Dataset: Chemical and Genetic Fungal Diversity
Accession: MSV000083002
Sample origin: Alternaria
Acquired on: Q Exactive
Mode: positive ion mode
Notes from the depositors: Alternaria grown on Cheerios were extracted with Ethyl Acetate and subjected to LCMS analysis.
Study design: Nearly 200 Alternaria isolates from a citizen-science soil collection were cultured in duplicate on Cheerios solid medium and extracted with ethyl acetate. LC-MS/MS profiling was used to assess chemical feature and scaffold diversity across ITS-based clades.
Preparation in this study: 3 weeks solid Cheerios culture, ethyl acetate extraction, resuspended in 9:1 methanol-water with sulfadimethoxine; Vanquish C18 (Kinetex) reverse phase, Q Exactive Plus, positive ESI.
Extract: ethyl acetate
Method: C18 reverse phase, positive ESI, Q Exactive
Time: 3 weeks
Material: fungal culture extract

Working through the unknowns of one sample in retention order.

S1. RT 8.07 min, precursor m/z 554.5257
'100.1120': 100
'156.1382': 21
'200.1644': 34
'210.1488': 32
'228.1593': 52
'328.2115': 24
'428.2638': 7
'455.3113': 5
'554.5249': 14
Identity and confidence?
Candidate ion formulas, none certain: C33H68N3O3+ 0.54. If right, neutral C33H67N3O3, [M+H]+. Under C33H68N3O3+: fragment formulas: 228.1593 C12H22NO3+, 210.1488 C12H20NO2+, 200.1644 C11H22NO2+, 156.1382 C9H18NO+, 100.1120 C6H14N+. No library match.

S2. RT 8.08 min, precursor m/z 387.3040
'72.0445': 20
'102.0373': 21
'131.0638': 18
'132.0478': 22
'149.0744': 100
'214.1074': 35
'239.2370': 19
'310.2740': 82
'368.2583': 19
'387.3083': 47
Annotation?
C21H43N2O2S+; most likely C21H42N2O2S as [M+H]+. No structure assigned. Confidence 0.80.
Ranked candidates for C21H42N2O2S [M+H]+: CCCCCCCCCCCCCCCC(=O)NCCC(=O)NCCS (in silico): 0.14; something else: 0.86
Fragment ions: 72.0445 C3H6NO+; 102.0373 C4H8NS+; 131.0638 C5H11N2S+; 132.0478 C5H10NOS+; 149.0744 C5H13N2OS+; 239.2370 C16H31O+; 310.2740 C19H36NO2+; 387.3083 precursor

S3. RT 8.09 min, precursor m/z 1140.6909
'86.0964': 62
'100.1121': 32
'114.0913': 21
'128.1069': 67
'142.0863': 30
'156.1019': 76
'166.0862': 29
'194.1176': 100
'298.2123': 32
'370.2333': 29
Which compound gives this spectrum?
C58H94N9O14+; most likely C58H93N9O14 as [M+H]+. No structure assigned. Class: Peptidomimetics. Confidence 0.97.
Ranked candidates for C58H93N9O14 [M+H]+: Clavariopsin E, CCC(C)C1C(=O)N(C)C(C(C)C)C(O)=NCC(=O)N(C)C(C(C)C)C(O)=NC(Cc2ccc(OC)cc2)C(=O)OC(C(C)C)C(=O)N2CCCCC2C(=O)N(C)C(C(C)C)C(O)=NC(C(C)C)C(=O)N(C)C(CC(=O)O)C(=O)N1C: 0.07; Clavariopsin B, CCC(C)C1C(=O)N(C)C(C(C)CC)C(O)=NCC(=O)N(C)C(C(C)C)C(O)=NC(Cc2ccc(OC)cc2)C(=O)OC(C(C)C)C(=O)N2CCCCC2C(O)=NC(C(C)C)C(O)=NC(C(C)C)C(=O)N(C)C(CC(=O)O)C(=O)N1C: 0.03; something else: 0.90
Fragment ions: 86.0964 C5H12N+; 100.1121 C6H14N+; 114.0913 C6H12NO+; 128.1069 C7H14NO+; 142.0863 C7H12NO2+; 156.1019 C8H14NO2+; 166.0862 C9H12NO2+; 194.1176 C11H16NO2+; 298.2123 C15H28N3O3+; 370.2333 C18H32N3O5+

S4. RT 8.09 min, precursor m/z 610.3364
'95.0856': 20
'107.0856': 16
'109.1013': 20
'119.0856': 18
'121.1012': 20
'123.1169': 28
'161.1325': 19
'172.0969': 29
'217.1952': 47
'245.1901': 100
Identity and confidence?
Low-mass fragments fit 172.0969 C8H14NO3+, 161.1325 C12H17+, 123.1169 C9H15+, 121.1012 C9H13+, 119.0856 C9H11+, 109.1013 C8H13+, 107.0856 C8H11+, 95.0856 C7H11+. Candidate ion formulas, none certain: C35H48NO8+ 0.19. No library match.

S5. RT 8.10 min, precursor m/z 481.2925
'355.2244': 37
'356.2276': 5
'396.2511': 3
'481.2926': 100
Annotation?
C28H42NaO5+; most likely C28H42O5 as [M+Na]+. No structure assigned. Class: Prenol lipids. Confidence 0.84.
Ranked candidates for C28H42O5 [M+Na]+: Chaxine B, CC(C)C(C)C=CC(C)C1CCC2C(=CC(=O)OC3(C)CCC(O)CC3=O)C(=O)CCC21C: 0.30; CC(C)C(C)C=CC(C)C1CCC2C(=CC(=O)OC3CCC(C)(O)C(=O)C3)C(=O)CCC21C: 0.05; something else: 0.65
Fragment ions: 355.2244 C21H32NaO3+; 481.2926 precursor

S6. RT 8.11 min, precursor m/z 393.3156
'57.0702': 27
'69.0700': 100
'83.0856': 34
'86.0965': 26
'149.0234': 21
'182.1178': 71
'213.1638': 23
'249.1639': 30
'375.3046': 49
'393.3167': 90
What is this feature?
Precursor loses H2O to 375.3046. Low-mass fragments fit 86.0965 C5H12N+, 83.0856 C6H11+, 69.0700 C5H9+, 57.0702 C4H9+. Possible markers: 86.0965 (leucine or isoleucine immonium). No formula scored well. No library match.

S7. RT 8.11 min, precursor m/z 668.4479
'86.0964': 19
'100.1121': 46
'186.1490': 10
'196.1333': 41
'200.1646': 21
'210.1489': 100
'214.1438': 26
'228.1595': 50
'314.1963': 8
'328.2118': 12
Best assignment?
[M+H]+ of C35H61N3O9; a weak lead is CCC(C)C1C(=O)OC(C(C)C)C(=O)N(C)C(CC(C)C)C(=O)OC(C(C)C)C(=O)N(C)C(C(C)C)C(=O)OC(C(C)C)C(=O)N1C or something close to it. Class: Peptidomimetics. Confidence 0.53.
Ranked candidates for C35H61N3O9 [M+H]+: Enniatin A1, CCC(C)C1C(=O)OC(C(C)C)C(=O)N(C)C(C(C)CC)C(=O)OC(C(C)C)C(=O)N(C)C(C(C)C)C(=O)OC(C(C)C)C(=O)N1C: 0.30; CCC(C)C1C(=O)OC(C(C)C)C(=O)N(C)C(CC(C)C)C(=O)OC(C(C)C)C(=O)N(C)C(C(C)C)C(=O)OC(C(C)C)C(=O)N1C: 0.07; Enniatin E, CCC(C)C1C(=O)OC(C(C)C)C(=O)N(C)C(C(C)C)C(=O)OC(C(C)C)C(=O)N(C)C(CC(C)C)C(=O)OC(C(C)C)C(=O)N1C: 0.04; CCC(C)C1C(=O)OC(C(C)C)C(=O)N(C)C(C(C)C)C(=O)OC(C(C)C)C(=O)N(C)C(C(C)C)C(=O)OC(CC(C)C)C(=O)N1C: 0.03; something else: 0.56
Fragment ions: 86.0964 C5H12N+; 100.1121 C6H14N+; 186.1490 C10H20NO2+; 196.1333 C11H18NO2+; 200.1646 C11H22NO2+; 210.1489 C12H20NO2+; 214.1438 C11H20NO3+; 228.1595 C12H22NO3+; 314.1963 C16H28NO5+; 328.2118 C17H30NO5+

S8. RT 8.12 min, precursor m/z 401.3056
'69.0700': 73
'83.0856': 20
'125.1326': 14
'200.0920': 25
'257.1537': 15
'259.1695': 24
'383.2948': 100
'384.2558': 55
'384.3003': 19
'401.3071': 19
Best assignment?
C26H41O3+; most likely C26H40O3 as [M+H]+. No structure assigned. Confidence 0.85.
Fragment ions: 69.0700 C5H9+; 83.0856 C6H11+; 125.1326 C9H17+; 257.1537 C17H21O2+; 259.1695 C17H23O2+; 383.2948 C26H39O2+; 401.3071 precursor
